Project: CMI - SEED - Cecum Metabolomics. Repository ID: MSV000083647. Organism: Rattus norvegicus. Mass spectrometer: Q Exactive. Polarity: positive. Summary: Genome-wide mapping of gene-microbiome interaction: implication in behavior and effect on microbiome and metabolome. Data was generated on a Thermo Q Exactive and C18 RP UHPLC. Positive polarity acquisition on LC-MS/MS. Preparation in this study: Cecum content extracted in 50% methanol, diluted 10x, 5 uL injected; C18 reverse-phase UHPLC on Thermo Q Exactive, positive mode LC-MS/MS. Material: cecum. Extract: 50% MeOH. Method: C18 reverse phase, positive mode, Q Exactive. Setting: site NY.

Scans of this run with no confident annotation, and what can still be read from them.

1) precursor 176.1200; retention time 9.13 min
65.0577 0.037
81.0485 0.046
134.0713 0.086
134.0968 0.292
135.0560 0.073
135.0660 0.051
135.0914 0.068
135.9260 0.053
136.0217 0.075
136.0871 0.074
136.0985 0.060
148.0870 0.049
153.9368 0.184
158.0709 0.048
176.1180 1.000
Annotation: C10H14N3+; most likely C10H13N3 as [M+H]+. No structure assigned.

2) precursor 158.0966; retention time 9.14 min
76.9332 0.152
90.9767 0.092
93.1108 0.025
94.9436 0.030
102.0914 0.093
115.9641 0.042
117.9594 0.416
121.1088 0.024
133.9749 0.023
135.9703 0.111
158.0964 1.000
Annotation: Reads as inorganic or metal-containing ion. Estimated probability 0.80.

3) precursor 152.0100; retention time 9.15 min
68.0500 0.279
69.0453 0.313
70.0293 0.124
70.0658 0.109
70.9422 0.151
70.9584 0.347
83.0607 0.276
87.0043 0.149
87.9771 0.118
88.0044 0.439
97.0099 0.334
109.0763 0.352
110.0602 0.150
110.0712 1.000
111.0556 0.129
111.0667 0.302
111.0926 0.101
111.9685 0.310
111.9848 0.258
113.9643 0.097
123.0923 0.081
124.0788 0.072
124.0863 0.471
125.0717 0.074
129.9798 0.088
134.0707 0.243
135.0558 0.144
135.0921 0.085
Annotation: Small ions: 70.0293 C3H4NO+, 68.0500 C4H6N+.

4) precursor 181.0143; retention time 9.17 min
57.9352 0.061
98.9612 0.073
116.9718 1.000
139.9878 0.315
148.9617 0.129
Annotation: Reads as inorganic or metal-containing ion. Estimated probability 0.80.

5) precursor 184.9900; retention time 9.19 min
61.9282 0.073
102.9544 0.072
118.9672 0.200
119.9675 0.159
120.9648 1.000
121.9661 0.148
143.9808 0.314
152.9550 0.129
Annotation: Reads as inorganic or metal-containing ion. Estimated probability 0.80.

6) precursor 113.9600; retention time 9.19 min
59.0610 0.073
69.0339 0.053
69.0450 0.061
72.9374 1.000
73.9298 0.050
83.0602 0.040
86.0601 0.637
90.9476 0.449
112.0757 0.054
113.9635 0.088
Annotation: Reads as inorganic or metal-containing ion. Estimated probability 0.80.

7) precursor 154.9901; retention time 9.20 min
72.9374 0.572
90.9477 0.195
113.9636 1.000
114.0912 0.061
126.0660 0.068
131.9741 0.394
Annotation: Reads as inorganic or metal-containing ion. Estimated probability 0.80.

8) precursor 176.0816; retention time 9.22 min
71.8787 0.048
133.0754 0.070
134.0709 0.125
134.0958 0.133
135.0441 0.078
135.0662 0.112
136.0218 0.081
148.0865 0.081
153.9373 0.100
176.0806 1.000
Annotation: Composition C9H10N3O+; not identified further. A better scan would help confirm this.

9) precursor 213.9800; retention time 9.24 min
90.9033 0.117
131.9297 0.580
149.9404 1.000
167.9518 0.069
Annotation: Reads as inorganic or metal-containing ion. Estimated probability 0.80.

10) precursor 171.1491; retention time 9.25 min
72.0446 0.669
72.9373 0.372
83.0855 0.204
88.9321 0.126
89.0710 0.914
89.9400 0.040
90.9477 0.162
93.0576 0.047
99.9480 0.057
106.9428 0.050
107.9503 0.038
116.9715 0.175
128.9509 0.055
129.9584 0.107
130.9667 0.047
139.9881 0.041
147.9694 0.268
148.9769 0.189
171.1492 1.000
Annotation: Assigned ions: 89.0710 C3H9N2O+, 72.0446 C3H6NO+. [M+H]+ of C9H18N2O; best candidate, uncertain: 3-Cyclohexyl-1,1-dimethylurea, CN(C)C(=O)NC1CCCCC1. Estimated probability 0.58.
Structure candidates for C9H18N2O [M+H]+, most likely first: 0.58 3-Cyclohexyl-1,1-dimethylurea, CN(C)C(=O)NC1CCCCC1; 0.42 none of these

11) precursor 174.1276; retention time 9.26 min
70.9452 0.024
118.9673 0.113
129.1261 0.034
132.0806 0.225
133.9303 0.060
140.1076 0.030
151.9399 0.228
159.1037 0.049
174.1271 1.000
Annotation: C12H16N+; most likely C12H15N as [M+H]+. No structure assigned.

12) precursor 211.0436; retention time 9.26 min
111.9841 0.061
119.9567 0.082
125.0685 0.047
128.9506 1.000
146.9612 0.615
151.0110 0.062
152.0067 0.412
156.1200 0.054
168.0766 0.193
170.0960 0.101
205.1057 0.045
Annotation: Reads as inorganic or metal-containing ion. Estimated probability 0.80.

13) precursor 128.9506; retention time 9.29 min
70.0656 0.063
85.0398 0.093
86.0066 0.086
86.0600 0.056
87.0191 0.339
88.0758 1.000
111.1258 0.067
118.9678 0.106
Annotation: Not annotated.

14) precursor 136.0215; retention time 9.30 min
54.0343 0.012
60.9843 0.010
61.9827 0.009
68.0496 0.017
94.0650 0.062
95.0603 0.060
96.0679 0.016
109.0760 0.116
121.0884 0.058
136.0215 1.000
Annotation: Tentative composition C7H6NS+.

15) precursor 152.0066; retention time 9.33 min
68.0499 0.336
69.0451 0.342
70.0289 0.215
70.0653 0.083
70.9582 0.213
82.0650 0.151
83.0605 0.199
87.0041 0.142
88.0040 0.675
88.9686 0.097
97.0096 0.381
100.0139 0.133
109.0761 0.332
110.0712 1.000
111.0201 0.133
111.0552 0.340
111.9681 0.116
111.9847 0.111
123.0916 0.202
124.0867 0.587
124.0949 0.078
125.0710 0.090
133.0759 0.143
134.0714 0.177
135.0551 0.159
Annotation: No confident match or formula.

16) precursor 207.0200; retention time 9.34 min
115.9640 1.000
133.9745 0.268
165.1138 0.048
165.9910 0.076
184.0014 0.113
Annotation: Reads as inorganic or metal-containing ion. A better scan would help confirm this. Estimated probability 0.78.

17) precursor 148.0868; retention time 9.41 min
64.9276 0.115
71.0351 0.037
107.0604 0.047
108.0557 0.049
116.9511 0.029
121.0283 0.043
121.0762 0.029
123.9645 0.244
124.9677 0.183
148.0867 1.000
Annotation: C8H10N3+; most likely C8H9N3 as [M+H]+. No structure assigned.

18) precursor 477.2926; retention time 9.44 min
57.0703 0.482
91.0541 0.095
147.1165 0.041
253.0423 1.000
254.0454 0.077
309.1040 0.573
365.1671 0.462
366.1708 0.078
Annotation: Fragment formulas: 365.1671 C20H27FO3P+, 309.1040 C16H19FO3P+, 91.0541 C7H7+, 57.0703 C4H9+. Tentative composition C28H43FO3P+. Estimated probability 0.62.
Structure candidates for C28H42FO3P [M+H]+, most likely first: 0.49 CC(C)(C)c1ccc(OP(=O)(F)Oc2ccc(C(C)(C)C)cc2C(C)(C)C)c(C(C)(C)C)c1; 0.51 none of these

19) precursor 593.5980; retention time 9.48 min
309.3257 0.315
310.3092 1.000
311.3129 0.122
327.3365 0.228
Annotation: Composition C38H77N2O2+; not identified further.
